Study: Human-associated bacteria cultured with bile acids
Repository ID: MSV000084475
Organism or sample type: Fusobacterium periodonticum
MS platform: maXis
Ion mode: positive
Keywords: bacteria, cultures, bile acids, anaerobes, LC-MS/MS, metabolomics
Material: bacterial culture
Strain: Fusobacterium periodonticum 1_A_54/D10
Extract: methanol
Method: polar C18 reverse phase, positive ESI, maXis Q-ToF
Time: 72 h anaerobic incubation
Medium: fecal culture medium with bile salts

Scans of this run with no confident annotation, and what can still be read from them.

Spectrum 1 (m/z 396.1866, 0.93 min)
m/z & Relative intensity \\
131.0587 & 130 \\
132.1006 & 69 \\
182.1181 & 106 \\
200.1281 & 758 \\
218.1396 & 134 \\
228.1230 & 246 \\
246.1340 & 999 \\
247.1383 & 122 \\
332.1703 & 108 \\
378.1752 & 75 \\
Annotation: C16H30NO10+; most likely C16H29NO10 as [M+H]+. No structure assigned. (p = 0.81).
Peak formulas, by exact mass: m/z 182.1181 C10H16NO2+; m/z 200.1281 C10H18NO3+ loss of C6H12O7; m/z 218.1396 C10H20NO4+ loss of C6H10O6; m/z 228.1230 C11H18NO4+ loss of C5H12O6; m/z 246.1340 C11H20NO5+ loss of C5H10O5; m/z 332.1703 C15H26NO7+ loss of CH2O2 + H2O

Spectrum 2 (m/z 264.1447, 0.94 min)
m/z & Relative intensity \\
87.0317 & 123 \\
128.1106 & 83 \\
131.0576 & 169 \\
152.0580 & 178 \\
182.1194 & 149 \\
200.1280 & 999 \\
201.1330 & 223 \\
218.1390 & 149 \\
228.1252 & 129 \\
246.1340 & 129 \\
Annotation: C11H22NO6+; most likely C11H21NO6 as [M+H]+. No structure assigned. (p = 0.76).
Peak formulas, by exact mass: m/z 200.1280 C10H18NO3+ loss of CH2O2 + H2O; m/z 218.1390 C10H20NO4+ loss of CH2O2; m/z 246.1340 C11H20NO5+ loss of H2O

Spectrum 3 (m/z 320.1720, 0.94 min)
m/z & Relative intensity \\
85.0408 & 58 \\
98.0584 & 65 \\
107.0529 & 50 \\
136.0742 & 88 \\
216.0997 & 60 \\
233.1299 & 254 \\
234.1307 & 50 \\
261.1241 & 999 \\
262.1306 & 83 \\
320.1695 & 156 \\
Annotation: [M+H]+ of C15H21N5O3; a weak lead is N=C(N)NCCCC1NC(=O)C(Cc2ccc(O)cc2)NC1=O or something close to it. (p = 0.64).
Ranked candidates for C15H21N5O3 [M+H]+: N=C(N)NCCCC1NC(=O)C(Cc2ccc(O)cc2)NC1=O 64%; not listed 36%
Peak formulas, by exact mass: m/z 85.0408 C3H5N2O+; m/z 233.1299 C13H17N2O2+ loss of C2H5N3O; m/z 261.1241 C14H17N2O3+ loss of CH5N3; m/z 262.1306 C12H16N5O2+ loss of C3H6O; m/z 320.1695 precursor

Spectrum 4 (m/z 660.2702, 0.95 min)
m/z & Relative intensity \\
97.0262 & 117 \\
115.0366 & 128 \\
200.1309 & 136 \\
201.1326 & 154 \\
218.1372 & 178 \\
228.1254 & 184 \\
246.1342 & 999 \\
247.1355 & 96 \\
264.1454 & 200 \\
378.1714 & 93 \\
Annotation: No confident formula. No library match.

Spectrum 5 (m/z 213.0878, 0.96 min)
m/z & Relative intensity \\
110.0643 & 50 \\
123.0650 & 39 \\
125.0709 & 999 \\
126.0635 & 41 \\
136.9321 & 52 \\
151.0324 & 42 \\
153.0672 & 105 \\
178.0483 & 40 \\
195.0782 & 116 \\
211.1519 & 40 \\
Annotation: Best ion formula, uncertain: C9H13N2O4+. (p = 0.76).
Peak formulas, by exact mass: m/z 125.0709 C6H9N2O+ loss of C3H4O3; m/z 153.0672 C7H9N2O2+ loss of C2H4O2; m/z 195.0782 C9H11N2O3+ loss of H2O

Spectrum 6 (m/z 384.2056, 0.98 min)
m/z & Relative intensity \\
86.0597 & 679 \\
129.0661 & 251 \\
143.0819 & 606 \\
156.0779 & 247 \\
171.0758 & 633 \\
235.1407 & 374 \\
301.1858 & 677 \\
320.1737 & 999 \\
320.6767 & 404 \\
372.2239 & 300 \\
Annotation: Low-mass fragments fit 143.0819 C6H11N2O2+, 129.0661 C5H9N2O2+, 86.0597 C4H8NO+. No confident formula. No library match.

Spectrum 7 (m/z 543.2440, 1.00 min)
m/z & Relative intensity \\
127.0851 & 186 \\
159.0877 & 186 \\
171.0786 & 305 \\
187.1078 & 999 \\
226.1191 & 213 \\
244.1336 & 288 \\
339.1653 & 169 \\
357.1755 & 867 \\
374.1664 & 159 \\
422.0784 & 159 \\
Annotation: C22H35N6O10+; most likely C22H34N6O10 as [M+H]+. No structure assigned. This scan alone may not settle the call. (p = 0.70).
Peak formulas, by exact mass: m/z 159.0877 C5H11N4O2+; m/z 187.1078 C8H15N2O3+; m/z 226.1191 C10H16N3O3+; m/z 244.1336 C15H18NO2+

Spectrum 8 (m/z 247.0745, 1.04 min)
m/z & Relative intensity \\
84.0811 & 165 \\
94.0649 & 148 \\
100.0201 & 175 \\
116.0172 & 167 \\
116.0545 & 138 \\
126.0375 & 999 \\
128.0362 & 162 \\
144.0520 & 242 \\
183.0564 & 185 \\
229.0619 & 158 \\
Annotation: Best ion formula, uncertain: C9H15N2O4S+. This scan alone may not settle the call. (p = 0.69).
Peak formulas, by exact mass: m/z 84.0811 C5H10N+ loss of C4H5NO4S; m/z 94.0649 C6H8N+ loss of C3H7NO4S; m/z 116.0172 C4H6NOS+ loss of C5H9NO3; m/z 126.0375 C6H8NS+ loss of C3H7NO4

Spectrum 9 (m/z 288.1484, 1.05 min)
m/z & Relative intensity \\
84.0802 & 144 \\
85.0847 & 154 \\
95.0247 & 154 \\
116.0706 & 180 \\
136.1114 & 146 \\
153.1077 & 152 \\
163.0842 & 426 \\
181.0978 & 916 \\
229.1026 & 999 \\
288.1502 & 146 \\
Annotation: Low-mass fragments fit 116.0706 C5H10NO2+, 95.0247 C4H3N2O+. No confident formula. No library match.

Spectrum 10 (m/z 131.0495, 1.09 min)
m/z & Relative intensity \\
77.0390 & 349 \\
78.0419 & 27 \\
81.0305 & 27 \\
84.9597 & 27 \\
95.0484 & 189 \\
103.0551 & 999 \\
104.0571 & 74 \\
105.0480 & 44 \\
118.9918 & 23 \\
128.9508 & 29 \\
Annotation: Ion formula C9H7O+; adduct and structure open. This scan alone may not settle the call. (p = 0.98).
Peak formulas, by exact mass: m/z 77.0390 C6H5+ loss of C3H2O; m/z 103.0551 C8H7+ loss of CO

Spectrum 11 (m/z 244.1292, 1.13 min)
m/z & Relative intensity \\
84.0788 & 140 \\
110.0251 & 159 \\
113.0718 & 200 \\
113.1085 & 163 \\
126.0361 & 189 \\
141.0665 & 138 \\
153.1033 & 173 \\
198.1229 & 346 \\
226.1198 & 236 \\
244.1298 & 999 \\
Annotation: Best ion formula, uncertain: C10H18N3O4+. This scan alone may not settle the call.

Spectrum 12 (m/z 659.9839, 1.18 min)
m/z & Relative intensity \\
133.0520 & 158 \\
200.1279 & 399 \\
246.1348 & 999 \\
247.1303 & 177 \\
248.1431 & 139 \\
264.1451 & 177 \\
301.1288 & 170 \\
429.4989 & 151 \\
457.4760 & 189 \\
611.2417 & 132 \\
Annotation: No confident formula. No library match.

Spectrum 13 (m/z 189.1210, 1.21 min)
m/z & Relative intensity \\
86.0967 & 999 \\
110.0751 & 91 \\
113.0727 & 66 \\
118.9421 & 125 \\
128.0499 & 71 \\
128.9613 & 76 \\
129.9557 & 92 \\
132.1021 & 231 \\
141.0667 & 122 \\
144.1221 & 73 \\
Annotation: No confident formula. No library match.

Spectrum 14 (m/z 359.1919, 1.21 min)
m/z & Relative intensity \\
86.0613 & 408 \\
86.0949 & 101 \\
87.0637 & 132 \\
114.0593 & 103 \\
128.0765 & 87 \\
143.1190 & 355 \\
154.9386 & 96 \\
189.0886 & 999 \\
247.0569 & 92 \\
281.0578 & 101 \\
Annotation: C15H27N4O6+; most likely C15H26N4O6 as [M+H]+. No structure assigned. This scan alone may not settle the call. (p = 0.83).
Ranked candidates for C15H26N4O6 [M+H]+: CC(C)CC(NC(=O)CN)C(=O)N1CC(O)CC1C(=O)NCC(=O)O (in silico) 8%; CCC(C)C(NC(=O)CN)C(=O)N1CC(O)CC1C(=O)NCC(=O)O (in silico) 3%; not listed 89%
Peak formulas, by exact mass: m/z 86.0613 C4H8NO+; m/z 143.1190 C7H15N2O+; m/z 189.0886 C7H13N2O4+ loss of C8H14N2O2

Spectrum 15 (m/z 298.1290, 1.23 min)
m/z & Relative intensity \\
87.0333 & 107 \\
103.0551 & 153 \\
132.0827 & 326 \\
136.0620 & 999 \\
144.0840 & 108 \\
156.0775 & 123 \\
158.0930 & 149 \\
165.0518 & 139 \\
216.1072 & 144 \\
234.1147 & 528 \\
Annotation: Ion formula C14H20NO6+; adduct and structure open. This scan alone may not settle the call. Some main peaks are unassigned, so the spectrum may be mixed.
